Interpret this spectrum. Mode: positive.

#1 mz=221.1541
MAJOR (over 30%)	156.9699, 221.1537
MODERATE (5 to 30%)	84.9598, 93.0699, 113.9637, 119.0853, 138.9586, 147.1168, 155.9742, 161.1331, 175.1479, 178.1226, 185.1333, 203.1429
Best ion formula, uncertain: C14H21O2+. This spectrum alone may not be enough to confirm it. Much of the strong signal is not assigned to this ion. RT = 3.9 min

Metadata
Organism: Rattus norvegicus
Mass spectrometer: Q Exactive
Preparation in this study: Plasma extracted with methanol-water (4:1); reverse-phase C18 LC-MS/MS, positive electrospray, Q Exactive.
Sample: extract: methanol-water (4:1); treatment: prebiotic diet; strain: Sprague-Dawley; light cycle: circadian disruption; latitude and longitude as deposited: 40.10 N, 102.50 W; time: day 60; method: C18 reverse phase, positive mode, Q Exactive; material: blood plasma
Dataset: ONR Primary - Rat - plasma
